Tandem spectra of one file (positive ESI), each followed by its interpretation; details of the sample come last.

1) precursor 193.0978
**ABUNDANT (>25%)** 178.123 178.087 177.102 167.119 164.070 [C9H10NO2+ (loss of CH3N)] 150.091 [C9H12NO+ (loss of HNCO)] 149.108 [C9H13N2+ (loss of CO2)] 149.071 [C8H9N2O+ (loss of C2H4O)] 136.076 [C8H10NO+ (loss of C2H3NO)] 70.065 [C4H8N+]
**LESS ABUNDANT (5-25%)** 166.106 153.103 151.087 [C8H11N2O+ (loss of C2H2O)] 134.097 [C9H12N+ (loss of CHNO2)]
Annotation: Ion formula probably C10H13N2O2+. This scan alone may not settle the call. Confidence 0.82. Observed at 67 s.
Structure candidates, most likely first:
9% O=C1C2CCCN2C(=O)C2=CCCN12 as [M+H]+ (in silico)
3% Pelopurin A, O=C1C2CCCN2C(=O)C2(O)CCCN12 as [M+H-H2O]+
88% none of these

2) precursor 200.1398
**ABUNDANT (>25%)** 200.140 [precursor] 168.114 [C8H14N3O+ (loss of CH4O)]
**LESS ABUNDANT (5-25%)** 140.144 140.107 [C8H14NO+ (loss of CH4N2O)] 126.092 [C7H12NO+ (loss of C2H6N2O)] 72.081 [C4H10N+]
**LOW ABUNDANCE (<5%)** 156.103 [C8H14NO2+ (loss of CH4N2)] 154.086 [C8H12NO2+ (loss of CH6N2)] 140.071 [C7H10NO2+ (loss of C2H8N2)] 130.967 129.103 [C6H13N2O+ (loss of C3H5NO)] 114.091 [C6H12NO+ (loss of C3H6N2O)] 86.096 [C5H12N+] 70.066 [C4H8N+]
Annotation: Ion formula probably C9H18N3O2+. Another ion of the same compound would help confirm this. Confidence 0.66. Observed at 67 s.

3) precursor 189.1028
**ABUNDANT (>25%)** 189.101 [precursor] 95.061 [C5H7N2+ (loss of C6H6O)]
**LESS ABUNDANT (5-25%)** 171.091 153.090 144.102 130.050 125.096 111.080 [C7H11O+ (loss of C4H2N2)] 86.096 70.065 [C4H8N+]
**LOW ABUNDANCE (<5%)** 172.112 161.107 [C10H13N2+ (loss of CO)] 121.076 [C7H9N2+ (loss of C4H4O)] 112.076 [C6H10NO+ (loss of C5H3N)]
Annotation: Ion formula probably C11H13N2O+. This scan alone may not settle the call. Confidence 0.73. Observed at 68 s.

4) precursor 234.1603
**ABUNDANT (>25%)** 234.161 [precursor]
**LESS ABUNDANT (5-25%)** 217.133 [C13H17N2O+ (loss of NH3)] 217.097 216.114 189.102 [C11H13N2O+ (loss of C2H7N)] 120.081 [C8H10N+] 100.076 [C5H10NO+] 97.065 [C6H9O+] 84.081 [C5H10N+] 70.066 [C4H8N+]
**LOW ABUNDANCE (<5%)** 175.087 [C10H11N2O+ (loss of C3H9N)] 123.092 [C7H11N2+] 111.081 [C7H11O+] 111.044
Annotation: Ion formula probably C13H20N3O+. Confidence 0.82. Observed at 68 s.

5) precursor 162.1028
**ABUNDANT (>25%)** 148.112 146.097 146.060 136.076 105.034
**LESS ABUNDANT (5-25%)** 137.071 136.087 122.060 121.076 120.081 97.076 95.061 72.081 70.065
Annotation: Ion formula C9H12N3+; adduct and structure open. This scan alone may not settle the call. Some main peaks are unassigned, so the spectrum may be mixed. Observed at 69 s.

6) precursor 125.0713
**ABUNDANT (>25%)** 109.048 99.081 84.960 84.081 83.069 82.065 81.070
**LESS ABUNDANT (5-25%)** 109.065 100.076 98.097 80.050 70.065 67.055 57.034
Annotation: Ion formula C6H9N2O+; adduct and structure open. This scan alone may not settle the call. Some main peaks are unassigned, so the spectrum may be mixed. Observed at 70 s.

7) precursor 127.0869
**ABUNDANT (>25%)** 84.081 [C5H10N+ (loss of HNCO)]
**LESS ABUNDANT (5-25%)** 127.087 [precursor] 84.960 81.070 56.050 [C3H6N+ (loss of C3H5NO)]
**LOW ABUNDANCE (<5%)** 85.040 [C3H5N2O+ (loss of C3H6)]
Annotation: C6H11N2O+; most likely C6H10N2O as [M+H]+. No structure assigned. Confidence 0.82. Observed at 72 s.

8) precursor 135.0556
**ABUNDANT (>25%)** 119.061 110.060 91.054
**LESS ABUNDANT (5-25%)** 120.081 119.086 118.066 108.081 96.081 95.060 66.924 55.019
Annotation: Ion formula C7H7N2O+; adduct and structure open. This scan alone may not settle the call. Some main peaks are unassigned, so the spectrum may be mixed. Observed at 75 s.

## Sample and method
Source: Homo sapiens
Acquired on: Q Exactive
Study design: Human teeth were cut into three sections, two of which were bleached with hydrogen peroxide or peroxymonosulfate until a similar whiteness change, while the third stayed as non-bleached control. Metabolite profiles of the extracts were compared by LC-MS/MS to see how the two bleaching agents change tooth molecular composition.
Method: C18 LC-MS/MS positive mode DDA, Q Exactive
Treatment: hydrogen peroxide bleaching
Material: tooth crown (enamel and dentin)
Title: phase 3 300 human teeth samples
